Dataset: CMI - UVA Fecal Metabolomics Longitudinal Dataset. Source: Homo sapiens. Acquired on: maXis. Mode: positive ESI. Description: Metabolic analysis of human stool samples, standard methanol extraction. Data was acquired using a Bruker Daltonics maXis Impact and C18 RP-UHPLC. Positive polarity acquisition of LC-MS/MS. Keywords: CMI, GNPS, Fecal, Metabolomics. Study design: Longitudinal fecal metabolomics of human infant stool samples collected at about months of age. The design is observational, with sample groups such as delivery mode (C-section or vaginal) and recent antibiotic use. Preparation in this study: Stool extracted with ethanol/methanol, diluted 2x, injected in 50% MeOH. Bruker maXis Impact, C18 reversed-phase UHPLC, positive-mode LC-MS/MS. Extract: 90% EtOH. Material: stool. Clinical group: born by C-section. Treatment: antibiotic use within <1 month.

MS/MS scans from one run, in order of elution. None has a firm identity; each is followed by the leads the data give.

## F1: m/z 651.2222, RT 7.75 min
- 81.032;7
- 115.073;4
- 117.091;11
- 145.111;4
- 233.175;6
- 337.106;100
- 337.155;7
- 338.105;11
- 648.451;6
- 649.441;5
Best ion formula, uncertain: C36H36NaO10+. This scan alone may not settle the call.
Annotated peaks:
- 337.155 C23H22NaO+
- 337.106 C20H17O5+
- 233.175 C12H25O4+
- 117.091 C6H13O2+

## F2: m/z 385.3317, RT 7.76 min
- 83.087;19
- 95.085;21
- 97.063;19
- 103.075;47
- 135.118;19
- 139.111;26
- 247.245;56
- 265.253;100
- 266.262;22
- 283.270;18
Composition C23H45O4+; not identified further. This scan alone may not settle the call.

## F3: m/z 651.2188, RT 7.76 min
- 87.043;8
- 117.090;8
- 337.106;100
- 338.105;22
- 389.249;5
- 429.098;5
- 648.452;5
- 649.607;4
Best ion formula, uncertain: C36H36NaO10+. This scan alone may not settle the call.
Annotated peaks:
- 337.106 C20H17O5+
- 87.043 C4H7O2+

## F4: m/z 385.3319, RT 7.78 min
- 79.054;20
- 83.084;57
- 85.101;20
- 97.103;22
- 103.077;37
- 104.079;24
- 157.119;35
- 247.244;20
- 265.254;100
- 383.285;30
Composition C23H45O4+; not identified further. This scan alone may not settle the call. Some main peaks are unassigned, so the spectrum may be mixed.

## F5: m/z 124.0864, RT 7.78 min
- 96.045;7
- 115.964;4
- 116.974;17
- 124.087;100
Composition C6H10N3+; not identified further. This scan alone may not settle the call.

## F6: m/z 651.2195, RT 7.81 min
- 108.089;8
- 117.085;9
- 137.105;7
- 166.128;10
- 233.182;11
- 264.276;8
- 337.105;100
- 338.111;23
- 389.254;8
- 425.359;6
Best ion formula, uncertain: C36H36NaO10+.
Annotated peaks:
- 337.105 C18H18NaO5+

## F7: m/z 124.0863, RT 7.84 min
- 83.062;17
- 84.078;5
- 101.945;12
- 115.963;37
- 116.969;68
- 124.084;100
Reads as inorganic or metal-containing ion. This scan alone may not settle the call.

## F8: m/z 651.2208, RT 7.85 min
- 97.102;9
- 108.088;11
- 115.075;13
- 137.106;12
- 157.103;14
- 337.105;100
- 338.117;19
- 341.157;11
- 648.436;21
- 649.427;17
Best ion formula, uncertain: C36H36NaO10+.
Annotated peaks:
- 337.105 C20H17O5+
- 115.075 C6H11O2+
- 97.102 C7H13+

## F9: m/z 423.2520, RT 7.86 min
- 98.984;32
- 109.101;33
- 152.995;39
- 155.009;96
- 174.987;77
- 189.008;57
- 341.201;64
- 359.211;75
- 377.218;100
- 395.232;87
Low-mass fragments fit 109.101 C8H13+.

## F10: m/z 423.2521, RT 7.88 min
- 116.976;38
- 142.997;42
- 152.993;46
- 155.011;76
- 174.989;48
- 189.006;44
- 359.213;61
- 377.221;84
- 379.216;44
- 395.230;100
Low-mass fragments fit 142.997 C5H3O5+.

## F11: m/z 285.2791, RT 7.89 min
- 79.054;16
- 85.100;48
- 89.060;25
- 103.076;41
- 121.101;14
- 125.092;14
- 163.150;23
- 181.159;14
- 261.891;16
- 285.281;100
Low-mass fragments fit 89.060 C4H9O2+, 79.054 C6H7+. Possible markers: 89.060 (polyethylene glycol unit).

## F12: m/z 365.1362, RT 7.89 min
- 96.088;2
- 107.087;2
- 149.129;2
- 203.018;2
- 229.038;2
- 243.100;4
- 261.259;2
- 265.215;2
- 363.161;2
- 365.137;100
Best ion formula, uncertain: C20H22NaO5+.

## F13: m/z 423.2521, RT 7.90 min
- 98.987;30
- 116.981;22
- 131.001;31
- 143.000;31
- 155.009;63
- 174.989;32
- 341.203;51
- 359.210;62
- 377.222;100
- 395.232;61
No confident match or formula.

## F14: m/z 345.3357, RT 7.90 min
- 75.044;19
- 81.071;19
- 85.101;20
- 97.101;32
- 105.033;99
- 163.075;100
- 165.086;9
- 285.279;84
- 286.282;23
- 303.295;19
Best ion formula, uncertain: C21H45O3+. This scan alone may not settle the call.

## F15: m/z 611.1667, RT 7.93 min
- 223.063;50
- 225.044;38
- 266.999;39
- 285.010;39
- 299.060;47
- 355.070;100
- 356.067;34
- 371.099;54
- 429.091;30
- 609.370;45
Reads as siloxane background ion.

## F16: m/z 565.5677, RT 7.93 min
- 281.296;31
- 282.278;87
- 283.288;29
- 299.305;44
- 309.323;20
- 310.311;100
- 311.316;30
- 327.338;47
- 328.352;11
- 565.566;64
Likely N-[2-(hexadecanoylamino)ethyl]octadecanamide, CCCCCCCCCCCCCCCCCC(=O)NCCNC(=O)CCCCCCCCCCCCCCC or a close isomer (C36H72N2O2, [M+H]+). Class: Fatty Acyls. This scan alone may not settle the call.
Annotated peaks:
- 565.566 C36H73N2O2+ (precursor)
- 310.311 C20H40NO+
- 299.305 C18H39N2O+
- 282.278 C18H36NO+
Ranked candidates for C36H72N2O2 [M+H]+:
- N-[2-(hexadecanoylamino)ethyl]octadecanamide, CCCCCCCCCCCCCCCCCC(=O)NCCNC(=O)CCCCCCCCCCCCCCC: 72%
- something else: 28%

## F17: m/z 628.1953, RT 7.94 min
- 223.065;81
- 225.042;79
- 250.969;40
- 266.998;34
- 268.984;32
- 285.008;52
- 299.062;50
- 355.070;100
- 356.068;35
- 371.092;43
Unassigned.

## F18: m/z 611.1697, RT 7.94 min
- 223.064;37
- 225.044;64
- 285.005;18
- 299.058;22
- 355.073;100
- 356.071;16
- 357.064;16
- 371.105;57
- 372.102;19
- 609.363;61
Best ion formula, uncertain: C21H28N10O10P+. This spectrum alone may not be enough to confirm it.
Annotated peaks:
- 371.105 C11H15N8O7+

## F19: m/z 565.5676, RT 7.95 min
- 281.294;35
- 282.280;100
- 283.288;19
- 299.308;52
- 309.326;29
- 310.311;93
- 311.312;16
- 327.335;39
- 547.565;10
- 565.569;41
Composition C36H73N2O2+; not identified further. This scan alone may not settle the call.

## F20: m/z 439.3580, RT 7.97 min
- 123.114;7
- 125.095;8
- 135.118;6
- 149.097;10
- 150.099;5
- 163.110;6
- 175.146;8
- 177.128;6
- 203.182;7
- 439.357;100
Composition C30H47O2+; not identified further. This scan alone may not settle the call.

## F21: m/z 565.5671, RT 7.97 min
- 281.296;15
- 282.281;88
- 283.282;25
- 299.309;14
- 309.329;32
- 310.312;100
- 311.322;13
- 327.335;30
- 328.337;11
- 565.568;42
Composition C36H73N2O2+; not identified further. This scan alone may not settle the call.

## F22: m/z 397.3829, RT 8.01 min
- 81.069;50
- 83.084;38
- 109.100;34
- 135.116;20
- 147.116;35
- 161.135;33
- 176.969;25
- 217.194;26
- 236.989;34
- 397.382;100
Composition C29H49+; not identified further.

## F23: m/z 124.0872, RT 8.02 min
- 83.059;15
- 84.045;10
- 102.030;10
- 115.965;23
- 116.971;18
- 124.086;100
Composition C6H10N3+; not identified further. This scan alone may not settle the call.

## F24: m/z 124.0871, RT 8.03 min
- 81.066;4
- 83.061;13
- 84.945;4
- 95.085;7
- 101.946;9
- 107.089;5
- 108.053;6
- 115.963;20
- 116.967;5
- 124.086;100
Composition C6H10N3+; not identified further. This scan alone may not settle the call.

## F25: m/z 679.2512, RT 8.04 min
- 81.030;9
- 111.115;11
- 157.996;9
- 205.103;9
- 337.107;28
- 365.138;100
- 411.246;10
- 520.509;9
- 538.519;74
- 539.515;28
Best ion formula, uncertain: C36H35N6O8+.

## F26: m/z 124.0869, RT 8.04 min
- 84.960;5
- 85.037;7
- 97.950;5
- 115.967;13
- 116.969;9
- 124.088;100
Composition C6H10N3+; not identified further. This scan alone may not settle the call.

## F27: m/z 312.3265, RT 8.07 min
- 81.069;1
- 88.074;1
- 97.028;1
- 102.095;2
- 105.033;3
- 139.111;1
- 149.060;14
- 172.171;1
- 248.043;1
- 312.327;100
Low-mass fragments fit 97.028 C5H5O2+.

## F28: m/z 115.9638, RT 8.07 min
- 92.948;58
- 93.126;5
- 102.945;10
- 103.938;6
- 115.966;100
Reads as inorganic or metal-containing ion.

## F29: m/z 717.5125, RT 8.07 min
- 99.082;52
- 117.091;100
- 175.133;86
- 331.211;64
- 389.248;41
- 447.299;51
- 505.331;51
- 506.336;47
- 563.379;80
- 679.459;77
Low-mass fragments fit 117.091 C6H13O2+.

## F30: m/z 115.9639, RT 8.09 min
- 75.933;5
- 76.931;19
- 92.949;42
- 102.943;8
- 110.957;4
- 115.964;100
Reads as inorganic or metal-containing ion.
